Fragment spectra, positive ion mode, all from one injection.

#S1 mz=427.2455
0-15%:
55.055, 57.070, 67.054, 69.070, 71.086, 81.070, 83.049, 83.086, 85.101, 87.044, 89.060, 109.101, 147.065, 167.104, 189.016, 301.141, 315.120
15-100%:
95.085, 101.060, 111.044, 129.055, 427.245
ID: C24H36NaO5+; most likely C24H36O5 as [M+Na]+. No structure assigned. Likely class: Benzene and substituted derivatives. A better scan would help confirm this. Eluted at 7.9 min.
Assigned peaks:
  55.055: C4H7+
  57.070: C4H9+
  67.054: C5H7+
  69.070: C5H9+
  71.086: C5H11+
  81.070: C6H9+
  83.049: C5H7O+
  83.086: C6H11+
  85.101: C6H13+
  87.044: C4H7O2+
  95.085: C7H11+
  101.060: C5H9O2+
  109.101: C8H13+
  111.044: C6H7O2+
  129.055: C6H9O3+
  147.065: C6H11O4+
  167.104: C8H16NaO2+
  189.016: C8H6NaO4+
  301.141: C16H22NaO4+
  315.120: C16H20NaO5+
  427.245: C24H36NaO5+ precursor
Chance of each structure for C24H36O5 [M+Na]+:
  CCCCC(CC)COC(=O)c1ccccc1C(=O)OCC(CC)CCC(C)=O (in silico), p=0.08
  2-O-octanoyl 1-O-octyl benzene-1,2-dicarboxylate, CCCCCCCCOC(=O)c1ccccc1C(=O)OC(=O)CCCCCCC, p=0.04
  something else, p=0.88

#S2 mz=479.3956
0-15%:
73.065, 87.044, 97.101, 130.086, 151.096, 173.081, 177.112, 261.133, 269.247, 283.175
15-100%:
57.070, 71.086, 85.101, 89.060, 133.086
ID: Tentatively 3,6,9,12,15,18-Hexaoxadotriacontan-1-ol, CCCCCCCCCCCCCCOCCOCCOCCOCCOCCOCCO or a related isomer (C26H54O7, [M+H]+). Eluted at 8.0 min.
Assigned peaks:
  57.070: C4H9+
  71.086: C5H11+
  73.065: C4H9O+
  85.101: C6H13+
  87.044: C4H7O2+
  97.101: C7H13+
  151.096: C6H15O4+
  173.081: C8H13O4+
  283.175: C12H27O7+
Chance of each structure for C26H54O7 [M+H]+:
  3,6,9,12,15,18-Hexaoxadotriacontan-1-ol, CCCCCCCCCCCCCCOCCOCCOCCOCCOCCOCCO, p=0.65
  something else, p=0.35

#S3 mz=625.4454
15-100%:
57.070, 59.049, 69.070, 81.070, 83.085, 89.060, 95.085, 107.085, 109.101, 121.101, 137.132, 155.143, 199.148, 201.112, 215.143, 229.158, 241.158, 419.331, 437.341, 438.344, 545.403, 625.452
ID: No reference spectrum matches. No confident formula. Fragments with one fitting formula: 155.143 C10H19O+, 137.132 C10H17+, 121.101 C9H13+, 109.101 C8H13+, 107.085 C8H11+, 95.085 C7H11+, 89.060 C4H9O2+, 83.085 C6H11+, 81.070 C6H9+, 69.070 C5H9+, 59.049 C3H7O+, 57.070 C4H9+. Possible markers: 89.060 (polyethylene glycol unit). Eluted at 7.9 min.

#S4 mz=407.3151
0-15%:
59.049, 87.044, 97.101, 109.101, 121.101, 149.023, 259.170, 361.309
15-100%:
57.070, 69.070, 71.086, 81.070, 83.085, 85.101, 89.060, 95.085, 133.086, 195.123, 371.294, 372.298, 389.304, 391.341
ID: C25H43O4+; most likely C25H42O4 as [M+H]+. No structure assigned. Eluted at 8.0 min.
Assigned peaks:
  57.070: C4H9+
  59.049: C3H7O+
  69.070: C5H9+
  71.086: C5H11+
  81.070: C6H9+
  83.085: C6H11+
  85.101: C6H13+
  87.044: C4H7O2+
  95.085: C7H11+
  97.101: C7H13+
  109.101: C8H13+
  121.101: C9H13+
  149.023: C8H5O3+
  361.309: C24H41O2+ (loss of CH2O2)
  371.294: C25H39O2+ (loss of 2 H2O)
  389.304: C25H41O3+ (loss of H2O)

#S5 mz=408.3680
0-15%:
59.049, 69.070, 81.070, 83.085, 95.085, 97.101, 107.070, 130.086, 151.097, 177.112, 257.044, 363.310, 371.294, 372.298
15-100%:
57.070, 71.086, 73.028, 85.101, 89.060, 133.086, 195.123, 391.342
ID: Tentatively 2-[2-[2-(2-tetradecoxyethoxy)ethoxy]ethoxy]ethanol, CCCCCCCCCCCCCCOCCOCCOCCOCCO or a related isomer (C22H46O5, [M+NH4]+). Likely class: Organooxygen compounds. Eluted at 8.0 min.
Assigned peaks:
  57.070: C4H9+
  59.049: C3H7O+
  69.070: C5H9+
  71.086: C5H11+
  73.028: C3H5O2+
  81.070: C6H9+
  83.085: C6H11+
  85.101: C6H13+
  95.085: C7H11+
  97.101: C7H13+
  107.070: C4H11O3+
  151.097: C6H15O4+
  195.123: C8H19O5+
  363.310: C20H43O5+ (loss of C2H7N)
  391.342: C22H47O5+ (loss of NH3)
Chance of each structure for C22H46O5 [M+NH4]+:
  2-[2-[2-(2-tetradecoxyethoxy)ethoxy]ethoxy]ethanol, CCCCCCCCCCCCCCOCCOCCOCCOCCO, p=0.67
  something else, p=0.33

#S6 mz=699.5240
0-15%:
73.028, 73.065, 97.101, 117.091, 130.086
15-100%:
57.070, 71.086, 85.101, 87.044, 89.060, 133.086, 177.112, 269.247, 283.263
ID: Tentatively CCCCCCCCCCCCCCOCCOCCOCCOCCOCCOCCOCCOCCOCCOCCOCCO or a related isomer (C36H74O12, [M+H]+). Eluted at 8.0 min.
Assigned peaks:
  57.070: C4H9+
  71.086: C5H11+
  73.028: C3H5O2+
  73.065: C4H9O+
  85.101: C6H13+
  87.044: C4H7O2+
  89.060: C4H9O2+
  97.101: C7H13+
  117.091: C6H13O2+
  133.086: C6H13O3+
  177.112: C8H17O4+
  269.247: C17H33O2+
  283.263: C18H35O2+
Chance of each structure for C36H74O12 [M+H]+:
  CCCCCCCCCCCCCCOCCOCCOCCOCCOCCOCCOCCOCCOCCOCCOCCO, p=0.51
  CCCCCCCCCCCCOCCCCOCCOCCOCCOCCOCCOCCOCCOCCOCCOCCO, p=0.04
  something else, p=0.45

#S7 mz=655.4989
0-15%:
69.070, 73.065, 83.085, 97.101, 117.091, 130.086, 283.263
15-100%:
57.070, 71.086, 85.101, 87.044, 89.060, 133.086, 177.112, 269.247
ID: Tentatively CCCCCCCCCCCCCCOCCOCCOCCOCCOCCOCCOCCOCCOCCOCCO or a related isomer (C34H70O11, [M+H]+). Eluted at 8.0 min.
Assigned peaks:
  57.070: C4H9+
  69.070: C5H9+
  71.086: C5H11+
  73.065: C4H9O+
  83.085: C6H11+
  85.101: C6H13+
  87.044: C4H7O2+
  89.060: C4H9O2+
  97.101: C7H13+
  117.091: C6H13O2+
  133.086: C6H13O3+
  177.112: C8H17O4+
  269.247: C17H33O2+
  283.263: C18H35O2+
Chance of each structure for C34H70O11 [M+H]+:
  CCCCCCCCCCCCCCOCCOCCOCCOCCOCCOCCOCCOCCOCCOCCO, p=0.66
  something else, p=0.34

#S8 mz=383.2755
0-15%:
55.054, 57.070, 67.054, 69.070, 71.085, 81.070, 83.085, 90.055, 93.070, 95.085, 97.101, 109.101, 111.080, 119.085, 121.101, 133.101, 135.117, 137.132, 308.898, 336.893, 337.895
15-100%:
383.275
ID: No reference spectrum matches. Candidate ion formulas, none certain: C17H39N2O7+ (85% of fragment height). Fragments with one fitting formula: 137.132 C10H17+, 135.117 C10H15+, 133.101 C10H13+, 121.101 C9H13+, 119.085 C9H11+, 109.101 C8H13+, 97.101 C7H13+, 95.085 C7H11+, 93.070 C7H9+, 90.055 C3H8NO2+, 83.085 C6H11+, 81.070 C6H9+, 71.085 C5H11+, 69.070 C5H9+, 67.054 C5H7+, 57.070 C4H9+, 55.054 C4H7+. Eluted at 8.1 min.

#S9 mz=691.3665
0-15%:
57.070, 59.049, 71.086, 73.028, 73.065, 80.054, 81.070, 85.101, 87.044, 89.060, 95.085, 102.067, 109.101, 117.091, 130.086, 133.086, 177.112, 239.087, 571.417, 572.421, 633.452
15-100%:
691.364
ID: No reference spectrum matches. No confident formula. Fragments with one fitting formula: 133.086 C6H13O3+, 109.101 C8H13+, 95.085 C7H11+, 89.060 C4H9O2+, 87.044 C4H7O2+, 85.101 C6H13+, 81.070 C6H9+, 73.065 C4H9O+, 73.028 C3H5O2+, 71.086 C5H11+, 59.049 C3H7O+, 57.070 C4H9+. Possible markers: 133.086 (polyethylene glycol unit), 89.060 (polyethylene glycol unit). Eluted at 8.0 min.

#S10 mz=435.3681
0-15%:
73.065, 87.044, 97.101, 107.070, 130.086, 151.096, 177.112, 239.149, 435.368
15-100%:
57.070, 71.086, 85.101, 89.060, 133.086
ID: Tentatively CCCCCCCCCCCCCCOCCOCCOCCOCCOCCO or a related isomer (C24H50O6, [M+H]+). Eluted at 8.1 min.
Assigned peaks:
  57.070: C4H9+
  71.086: C5H11+
  73.065: C4H9O+
  85.101: C6H13+
  87.044: C4H7O2+
  97.101: C7H13+
  107.070: C4H11O3+
  151.096: C6H15O4+
  239.149: C10H23O6+
  435.368: C24H51O6+ precursor
Chance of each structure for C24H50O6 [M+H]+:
  CCCCCCCCCCCCCCOCCOCCOCCOCCOCCO, p=0.54
  something else, p=0.46

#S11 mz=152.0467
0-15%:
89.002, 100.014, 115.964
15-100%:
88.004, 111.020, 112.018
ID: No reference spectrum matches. Candidate ion formulas, none certain: C4H11NO3P+ (24% of fragment height). Eluted at 7.9 min.

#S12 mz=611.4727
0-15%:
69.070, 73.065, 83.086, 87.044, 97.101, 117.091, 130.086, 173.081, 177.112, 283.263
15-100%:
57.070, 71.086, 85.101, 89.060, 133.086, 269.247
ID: Tentatively CCCCCCCCCCCCCCOCCOCCOCCOCCOCCOCCOCCOCCOCCO or a related isomer (C32H66O10, [M+H]+). Eluted at 8.0 min.
Assigned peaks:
  57.070: C4H9+
  69.070: C5H9+
  71.086: C5H11+
  73.065: C4H9O+
  83.086: C6H11+
  85.101: C6H13+
  87.044: C4H7O2+
  89.060: C4H9O2+
  97.101: C7H13+
  117.091: C6H13O2+
  133.086: C6H13O3+
  173.081: C8H13O4+
  177.112: C8H17O4+
  269.247: C17H33O2+
  283.263: C18H35O2+
Chance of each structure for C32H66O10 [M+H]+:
  CCCCCCCCCCCCCCOCCOCCOCCOCCOCCOCCOCCOCCOCCO, p=0.54
  something else, p=0.46

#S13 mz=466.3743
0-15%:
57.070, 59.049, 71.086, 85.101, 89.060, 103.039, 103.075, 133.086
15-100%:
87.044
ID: Ion formula probably C24H52NO7+. Eluted at 8.0 min.
Assigned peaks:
  57.070: C4H9+
  59.049: C3H7O+
  71.086: C5H11+
  85.101: C6H13+
  87.044: C4H7O2+
  103.039: C4H7O3+
  103.075: C5H11O2+
Chance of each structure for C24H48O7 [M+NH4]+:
  CCCCCCCCCCCCCCOCCOCCOCCOCCOCC(=O)O, p=0.26
  CCCCCCCCCCCCOCCOCCOCCOCCOCCOC(C)=O, p=0.05
  something else, p=0.69

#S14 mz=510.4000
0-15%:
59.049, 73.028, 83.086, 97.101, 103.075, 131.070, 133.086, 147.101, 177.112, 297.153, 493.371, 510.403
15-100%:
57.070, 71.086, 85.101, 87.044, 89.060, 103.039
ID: C26H56NO8+; most likely C26H52O8 as [M+NH4]+. No structure assigned. Eluted at 8.0 min.
Assigned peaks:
  57.070: C4H9+
  59.049: C3H7O+
  71.086: C5H11+
  73.028: C3H5O2+
  83.086: C6H11+
  85.101: C6H13+
  87.044: C4H7O2+
  89.060: C4H9O2+
  97.101: C7H13+
  103.039: C4H7O3+
  103.075: C5H11O2+
  131.070: C6H11O3+
  133.086: C6H13O3+
  147.101: C7H15O3+
  177.112: C8H17O4+
  510.403: C26H56NO8+ precursor
Chance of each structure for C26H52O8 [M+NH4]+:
  CCCCCCCCCCCCCCOCCOCCOCCOCCOCCOCC(=O)O, p=0.26
  something else, p=0.74

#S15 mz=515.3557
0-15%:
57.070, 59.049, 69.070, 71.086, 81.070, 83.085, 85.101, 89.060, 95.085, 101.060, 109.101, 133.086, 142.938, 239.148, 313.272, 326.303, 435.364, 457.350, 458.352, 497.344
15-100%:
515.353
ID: C26H52NaO8+; most likely C26H52O8 as [M+Na]+. No structure assigned. This ion alone may not settle the call. Eluted at 8.0 min.
Assigned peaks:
  57.070: C4H9+
  59.049: C3H7O+
  69.070: C5H9+
  71.086: C5H11+
  81.070: C6H9+
  83.085: C6H11+
  85.101: C6H13+
  89.060: C4H9O2+
  95.085: C7H11+
  101.060: C5H9O2+
  109.101: C8H13+
  133.086: C6H13O3+
  239.148: C10H23O6+
  457.350: C24H50NaO6+ (loss of C2H2O2)
  497.344: C26H50NaO7+ (loss of H2O)
  515.353: C26H52NaO8+ precursor

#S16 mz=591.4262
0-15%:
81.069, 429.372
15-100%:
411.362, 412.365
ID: Tentatively CCC(CCC(C)C1CCC2C3C(=O)C=C4CC(OC5OC(CO)C(O)C(O)C5O)CCC4(C)C3CCC12C)C(C)C or a related isomer (C35H58O7, [M+H]+). Eluted at 7.9 min.
Assigned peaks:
  411.362: C29H47O+
  429.372: C29H49O2+
Chance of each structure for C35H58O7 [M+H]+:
  CCC(CCC(C)C1CCC2C3C(=O)C=C4CC(OC5OC(CO)C(O)C(O)C5O)CCC4(C)C3CCC12C)C(C)C, p=0.66
  something else, p=0.34

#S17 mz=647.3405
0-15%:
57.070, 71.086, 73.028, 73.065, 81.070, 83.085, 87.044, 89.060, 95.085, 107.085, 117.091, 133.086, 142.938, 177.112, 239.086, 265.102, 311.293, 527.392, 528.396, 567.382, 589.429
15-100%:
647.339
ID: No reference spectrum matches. No confident formula. Fragments with one fitting formula: 133.086 C6H13O3+, 95.085 C7H11+, 89.060 C4H9O2+, 87.044 C4H7O2+, 81.070 C6H9+, 73.065 C4H9O+, 73.028 C3H5O2+, 71.086 C5H11+, 57.070 C4H9+. Possible markers: 133.086 (polyethylene glycol unit), 89.060 (polyethylene glycol unit). Eluted at 7.9 min.

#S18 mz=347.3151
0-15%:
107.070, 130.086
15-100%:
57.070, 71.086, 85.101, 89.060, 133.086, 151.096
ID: [M+H]+ of C20H42O4; probably 2-[2-(2-tetradecoxyethoxy)ethoxy]ethanol, CCCCCCCCCCCCCCOCCOCCOCCO or a near isomer. Eluted at 8.1 min.
Assigned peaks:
  57.070: C4H9+
  71.086: C5H11+
  85.101: C6H13+
  107.070: C4H11O3+
  151.096: C6H15O4+
Chance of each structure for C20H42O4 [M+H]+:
  2-[2-(2-tetradecoxyethoxy)ethoxy]ethanol, CCCCCCCCCCCCCCOCCOCCOCCO, p=0.71
  something else, p=0.29

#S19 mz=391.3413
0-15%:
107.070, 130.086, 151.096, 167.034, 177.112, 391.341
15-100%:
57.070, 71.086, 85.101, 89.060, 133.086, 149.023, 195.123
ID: Tentatively 2-[2-[2-(2-tetradecoxyethoxy)ethoxy]ethoxy]ethanol, CCCCCCCCCCCCCCOCCOCCOCCOCCO or a related isomer (C22H46O5, [M+H]+). Eluted at 8.1 min.
Assigned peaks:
  57.070: C4H9+
  71.086: C5H11+
  85.101: C6H13+
  107.070: C4H11O3+
  151.096: C6H15O4+
  195.123: C8H19O5+
  391.341: C22H47O5+ precursor
Chance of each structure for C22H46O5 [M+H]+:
  2-[2-[2-(2-tetradecoxyethoxy)ethoxy]ethoxy]ethanol, CCCCCCCCCCCCCCOCCOCCOCCOCCO, p=0.64
  something else, p=0.36

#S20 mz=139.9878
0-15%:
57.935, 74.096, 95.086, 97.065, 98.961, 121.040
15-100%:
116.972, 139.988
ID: Reads as inorganic or metal-containing ion. A better scan would help confirm this. Eluted at 8.0 min.

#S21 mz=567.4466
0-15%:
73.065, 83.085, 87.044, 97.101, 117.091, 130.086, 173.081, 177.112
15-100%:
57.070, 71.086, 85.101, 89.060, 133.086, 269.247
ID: Tentatively CCCCCCCCCCCCCCOCCOCCOCCOCCOCCOCCOCCOCCO or a related isomer (C30H62O9, [M+H]+). Eluted at 8.0 min.
Assigned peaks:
  57.070: C4H9+
  71.086: C5H11+
  73.065: C4H9O+
  83.085: C6H11+
  85.101: C6H13+
  87.044: C4H7O2+
  89.060: C4H9O2+
  97.101: C7H13+
  117.091: C6H13O2+
  133.086: C6H13O3+
  173.081: C8H13O4+
  177.112: C8H17O4+
  269.247: C17H33O2+
Chance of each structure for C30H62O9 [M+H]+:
  CCCCCCCCCCCCCCOCCOCCOCCOCCOCCOCCOCCOCCO, p=0.50
  something else, p=0.50

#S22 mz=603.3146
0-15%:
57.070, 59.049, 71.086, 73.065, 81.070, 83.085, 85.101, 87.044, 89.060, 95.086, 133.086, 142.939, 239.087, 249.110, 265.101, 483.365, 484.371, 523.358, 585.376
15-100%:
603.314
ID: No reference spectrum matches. No confident formula. Precursor loses SO3 to 523.358. Fragments with one fitting formula: 133.086 C6H13O3+, 95.086 C7H11+, 89.060 C4H9O2+, 87.044 C4H7O2+, 85.101 C6H13+, 83.085 C6H11+, 81.070 C6H9+, 73.065 C4H9O+, 71.086 C5H11+, 59.049 C3H7O+, 57.070 C4H9+. Possible markers: 89.060 (polyethylene glycol unit). Eluted at 7.9 min.

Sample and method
Source given for the study: built environment
Acquired on: Q Exactive
Sample: surface location: couch_Rarmrest; method: C18 positive ESI Q Exactive Plus; extract: 50% ethanol; setting: office building; material: cloth surface swab
Study: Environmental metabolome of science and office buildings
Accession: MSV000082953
